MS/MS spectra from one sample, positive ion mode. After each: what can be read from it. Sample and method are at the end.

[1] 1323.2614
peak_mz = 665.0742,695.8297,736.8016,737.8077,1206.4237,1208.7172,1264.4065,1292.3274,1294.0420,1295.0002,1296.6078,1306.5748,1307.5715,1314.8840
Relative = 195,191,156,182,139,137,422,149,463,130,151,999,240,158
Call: Best ion formula, uncertain: C90H164NO4+. Another ion of the same compound would help confirm this. Much of the strong signal is not assigned to this ion. RT 4415 s.

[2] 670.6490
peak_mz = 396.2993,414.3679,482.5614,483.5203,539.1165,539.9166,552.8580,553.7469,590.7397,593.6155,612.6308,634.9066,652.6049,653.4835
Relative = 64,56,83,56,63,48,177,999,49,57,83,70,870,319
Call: Best ion formula, uncertain: C45H84NO2+. This scan alone may not settle the call. RT 4420 s.

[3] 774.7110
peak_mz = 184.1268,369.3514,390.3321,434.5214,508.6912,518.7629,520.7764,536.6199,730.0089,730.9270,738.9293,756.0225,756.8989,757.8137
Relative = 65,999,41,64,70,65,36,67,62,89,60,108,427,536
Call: Likely the lipid CE 26:4 (C53H88O2, [M+NH4]+). RT 4421 s.

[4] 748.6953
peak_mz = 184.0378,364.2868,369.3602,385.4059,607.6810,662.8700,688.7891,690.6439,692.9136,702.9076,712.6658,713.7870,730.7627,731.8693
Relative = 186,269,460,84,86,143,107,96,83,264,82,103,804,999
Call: Best ion formula, uncertain: C51H90NO2+. This scan alone may not settle the call. RT 4424 s.

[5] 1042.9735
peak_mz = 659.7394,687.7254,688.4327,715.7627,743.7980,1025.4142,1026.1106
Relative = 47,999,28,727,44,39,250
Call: Best ion formula, uncertain: C67H128NO6+. This scan alone may not settle the call. RT 4425 s.
Annotated peaks: 659.7394 C47H95+; 743.7980 C52H103O+

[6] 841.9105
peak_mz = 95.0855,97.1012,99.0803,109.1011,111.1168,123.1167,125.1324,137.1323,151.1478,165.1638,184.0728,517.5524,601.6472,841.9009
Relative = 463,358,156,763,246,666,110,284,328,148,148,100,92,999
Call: By mass alone: 165.1638 C12H21+, 151.1478 C11H19+, 137.1323 C10H17+, 125.1324 C9H17+, 123.1167 C9H15+, 111.1168 C8H15+, 109.1011 C8H13+, 97.1012 C7H13+, 95.0855 C7H11+. No confident formula. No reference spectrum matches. RT 4434 s.

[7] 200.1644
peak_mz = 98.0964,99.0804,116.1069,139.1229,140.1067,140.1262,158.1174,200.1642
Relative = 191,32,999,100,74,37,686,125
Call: C11H22NO2+; most likely C11H21NO2 as [M+H]+. No structure assigned. RT 4436 s.
Annotated peaks: 98.0964 C6H12N+; 116.1069 C6H14NO+ loss of C5H8O; 140.1067 C8H14NO+ loss of C3H8O; 158.1174 C8H16NO2+ loss of C3H6; 200.1642 C11H22NO2+ (precursor)

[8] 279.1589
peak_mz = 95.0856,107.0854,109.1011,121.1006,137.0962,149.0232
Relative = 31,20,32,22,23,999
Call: [M+H]+ of C16H22O4; a weak lead is Dibutyl phthalate, CCCCOC(=O)c1ccccc1C(=O)OCCCC or something close to it. Class: Benzene and substituted derivatives. RT 4450 s.
Annotated peaks: 149.0232 C8H5O3+
Chance of each structure for C16H22O4 [M+H]+: Dibutyl phthalate, CCCCOC(=O)c1ccccc1C(=O)OCCCC, p=52%; Diisobutyl phthalate, CC(C)COC(=O)c1ccccc1C(=O)OCC(C)C, p=7%; MEHP, CCCCC(CC)COC(=O)c1ccccc1C(=O)O, p=5%; other, p=36%

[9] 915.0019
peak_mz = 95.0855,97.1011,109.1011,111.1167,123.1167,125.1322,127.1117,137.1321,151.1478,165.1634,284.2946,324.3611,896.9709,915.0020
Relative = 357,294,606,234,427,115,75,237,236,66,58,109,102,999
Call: By mass alone: 165.1634 C12H21+, 151.1478 C11H19+, 137.1321 C10H17+, 125.1322 C9H17+, 123.1167 C9H15+, 111.1167 C8H15+, 109.1011 C8H13+, 97.1011 C7H13+, 95.0855 C7H11+. No confident formula. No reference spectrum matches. RT 4452 s.

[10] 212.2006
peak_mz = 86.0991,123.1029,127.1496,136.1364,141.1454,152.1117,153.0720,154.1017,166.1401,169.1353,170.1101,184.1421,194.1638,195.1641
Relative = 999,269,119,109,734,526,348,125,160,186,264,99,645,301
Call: Best ion formula, uncertain: C13H26NO+. Much of the strong signal is not assigned to this ion. RT 4454 s.

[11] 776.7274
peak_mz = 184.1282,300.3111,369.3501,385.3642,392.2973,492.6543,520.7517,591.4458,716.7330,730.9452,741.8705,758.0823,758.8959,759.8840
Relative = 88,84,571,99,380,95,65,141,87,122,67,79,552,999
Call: Best ion formula, uncertain: C53H94NO2+. RT 4461 s.

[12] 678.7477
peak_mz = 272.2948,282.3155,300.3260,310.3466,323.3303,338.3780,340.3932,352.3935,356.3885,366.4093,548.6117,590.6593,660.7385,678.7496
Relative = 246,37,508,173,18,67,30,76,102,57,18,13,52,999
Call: Mass differences fit H2O to 660.7385. Ranked ion formulas (unconfirmed): C46H96NO+ (98% of fragment height). Under C46H96NO+: fragment formulas: 660.7385 C46H94N+, 366.4093 C25H52N+, 356.3885 C23H50NO+, 352.3935 C24H50N+, 340.3932 C23H50N+, 338.3780 C23H48N+, 310.3466 C21H44N+, 300.3260 C19H42NO+, 282.3155 C19H40N+, 272.2948 C17H38NO+. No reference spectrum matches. RT 4465 s.

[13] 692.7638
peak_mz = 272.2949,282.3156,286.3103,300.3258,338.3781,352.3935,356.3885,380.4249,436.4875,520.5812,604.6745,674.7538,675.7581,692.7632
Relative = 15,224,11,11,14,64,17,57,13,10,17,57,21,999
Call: Likely inorganic or metal-containing ion. This scan alone may not settle the call. RT 4470 s.

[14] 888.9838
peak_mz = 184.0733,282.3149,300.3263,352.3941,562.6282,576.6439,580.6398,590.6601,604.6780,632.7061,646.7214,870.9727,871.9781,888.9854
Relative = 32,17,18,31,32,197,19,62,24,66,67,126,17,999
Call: Mass differences fit H2O to 870.9727. No confident formula. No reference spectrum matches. RT 4472 s.

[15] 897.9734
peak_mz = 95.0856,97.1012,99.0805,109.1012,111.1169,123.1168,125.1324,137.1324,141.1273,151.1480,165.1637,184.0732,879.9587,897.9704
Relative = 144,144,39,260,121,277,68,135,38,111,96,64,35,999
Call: Mass differences fit H2O to 879.9587. By mass alone: 165.1637 C12H21+, 151.1480 C11H19+, 137.1324 C10H17+, 125.1324 C9H17+, 123.1168 C9H15+, 111.1169 C8H15+, 109.1012 C8H13+, 97.1012 C7H13+, 95.0856 C7H11+. No confident formula. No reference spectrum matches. RT 4474 s.

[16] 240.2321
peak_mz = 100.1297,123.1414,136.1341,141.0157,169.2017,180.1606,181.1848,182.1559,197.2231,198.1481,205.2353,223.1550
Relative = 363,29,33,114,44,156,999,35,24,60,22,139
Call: Best ion formula, uncertain: C15H30NO+. This scan alone may not settle the call. Much of the strong signal is not assigned to this ion. RT 4481 s.

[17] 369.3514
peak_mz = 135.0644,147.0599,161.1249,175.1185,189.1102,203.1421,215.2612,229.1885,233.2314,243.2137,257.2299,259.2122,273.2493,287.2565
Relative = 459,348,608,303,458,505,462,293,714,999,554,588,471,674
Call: Ion formula C27H45+; adduct and structure open. This scan alone may not settle the call. Much of the strong signal is not assigned to this ion. RT 4500 s.

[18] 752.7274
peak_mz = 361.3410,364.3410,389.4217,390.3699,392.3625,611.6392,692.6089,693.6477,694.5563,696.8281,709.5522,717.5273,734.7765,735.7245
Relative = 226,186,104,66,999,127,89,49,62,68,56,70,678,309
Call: Best ion formula, uncertain: C51H94NO2+. RT 4501 s.
Annotated peaks: 611.6392 C43H81N+•; 735.7245 C51H93NO+•

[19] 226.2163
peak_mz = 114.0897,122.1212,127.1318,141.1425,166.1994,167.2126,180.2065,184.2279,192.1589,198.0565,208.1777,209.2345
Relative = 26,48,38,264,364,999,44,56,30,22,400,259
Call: Best ion formula, uncertain: C14H28NO+. This scan alone may not settle the call. Much of the strong signal is not assigned to this ion. RT 4503 s.

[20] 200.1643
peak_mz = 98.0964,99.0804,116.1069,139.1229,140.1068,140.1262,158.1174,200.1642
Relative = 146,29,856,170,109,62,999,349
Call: C11H22NO2+; most likely C11H21NO2 as [M+H]+. No structure assigned. RT 4503 s.
Annotated peaks: 98.0964 C6H12N+; 116.1069 C6H14NO+ loss of C5H8O; 140.1068 C8H14NO+ loss of C3H8O; 158.1174 C8H16NO2+ loss of C3H6; 200.1642 C11H22NO2+ (precursor)

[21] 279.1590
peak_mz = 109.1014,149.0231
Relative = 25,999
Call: [M+H]+ of C16H22O4; a weak lead is Dibutyl phthalate, CCCCOC(=O)c1ccccc1C(=O)OCCCC or something close to it. Class: Benzene and substituted derivatives. RT 4511 s.
Annotated peaks: 149.0231 C8H5O3+
Chance of each structure for C16H22O4 [M+H]+: Dibutyl phthalate, CCCCOC(=O)c1ccccc1C(=O)OCCCC, p=52%; Diisobutyl phthalate, CC(C)COC(=O)c1ccccc1C(=O)OCC(C)C, p=7%; MEHP, CCCCC(CC)COC(=O)c1ccccc1C(=O)O, p=5%; other, p=36%

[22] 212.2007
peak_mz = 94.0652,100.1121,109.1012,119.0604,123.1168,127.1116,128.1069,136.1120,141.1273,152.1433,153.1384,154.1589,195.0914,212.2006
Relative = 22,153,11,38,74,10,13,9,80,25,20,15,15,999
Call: C13H26NO+; most likely C13H25NO as [M+H]+. No structure assigned. RT 4514 s.
Annotated peaks: 94.0652 C6H8N+; 100.1121 C6H14N+; 109.1012 C8H13+; 123.1168 C9H15+ loss of C4H11NO; 127.1116 C8H15O+ loss of C5H11N; 128.1069 C7H14NO+ loss of C6H12; 141.1273 C9H17O+ loss of C4H9N; 152.1433 C10H18N+ loss of C3H8O; 154.1589 C10H20N+ loss of C3H6O; 212.2006 C13H26NO+ (precursor)

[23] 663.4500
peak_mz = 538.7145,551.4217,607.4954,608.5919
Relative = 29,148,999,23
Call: Best ion formula, uncertain: C42H64O4P+. This scan alone may not settle the call. Much of the strong signal is not assigned to this ion. RT 4517 s.

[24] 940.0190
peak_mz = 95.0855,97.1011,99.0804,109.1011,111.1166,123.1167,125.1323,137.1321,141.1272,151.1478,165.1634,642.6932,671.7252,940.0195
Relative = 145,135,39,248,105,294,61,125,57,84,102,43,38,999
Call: By mass alone: 165.1634 C12H21+, 151.1478 C11H19+, 137.1321 C10H17+, 125.1323 C9H17+, 123.1167 C9H15+, 111.1166 C8H15+, 109.1011 C8H13+, 97.1011 C7H13+, 95.0855 C7H11+. No confident formula. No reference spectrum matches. RT 4530 s.

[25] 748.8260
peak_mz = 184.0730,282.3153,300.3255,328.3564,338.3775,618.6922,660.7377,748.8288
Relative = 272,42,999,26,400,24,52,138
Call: Ranked ion formulas (unconfirmed): C51H106NO+ (82% of fragment height). Under C51H106NO+: fragments: 660.7377 C46H94N+, 338.3775 C23H48N+, 300.3255 C19H42NO+, 282.3153 C19H40N+. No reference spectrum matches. RT 4532 s.

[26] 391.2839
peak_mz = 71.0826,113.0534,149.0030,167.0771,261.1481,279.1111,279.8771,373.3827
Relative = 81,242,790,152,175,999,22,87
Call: Ion formula C24H39O4+; adduct and structure open. This scan alone may not settle the call. Much of the strong signal is not assigned to this ion. RT 4543 s.

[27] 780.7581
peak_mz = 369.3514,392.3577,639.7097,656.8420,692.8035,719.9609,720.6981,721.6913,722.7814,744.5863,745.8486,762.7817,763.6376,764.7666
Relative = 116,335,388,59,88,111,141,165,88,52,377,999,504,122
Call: Best ion formula, uncertain: C53H98NO2+. RT 4546 s.

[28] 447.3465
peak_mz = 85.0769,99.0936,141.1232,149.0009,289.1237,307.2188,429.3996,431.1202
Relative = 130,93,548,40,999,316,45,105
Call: Best ion formula, uncertain: C28H47O4+. This scan alone may not settle the call. Much of the strong signal is not assigned to this ion. RT 4549 s.

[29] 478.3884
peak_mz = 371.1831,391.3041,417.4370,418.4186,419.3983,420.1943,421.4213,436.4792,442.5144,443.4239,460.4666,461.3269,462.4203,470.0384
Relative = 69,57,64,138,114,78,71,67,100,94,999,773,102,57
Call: Best ion formula, uncertain: C29H52NO4+. This scan alone may not settle the call. Much of the strong signal is not assigned to this ion. RT 4562 s.

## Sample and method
Source: Homo sapiens
MS platform: LTQ Orbitrap Velos
Study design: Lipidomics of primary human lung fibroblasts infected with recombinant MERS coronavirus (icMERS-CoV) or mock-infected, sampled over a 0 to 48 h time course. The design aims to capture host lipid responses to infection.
Material: primary lung fibroblasts
Treatment: mock infection (control)
Method: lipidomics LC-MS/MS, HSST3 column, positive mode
Time: 36 h
Data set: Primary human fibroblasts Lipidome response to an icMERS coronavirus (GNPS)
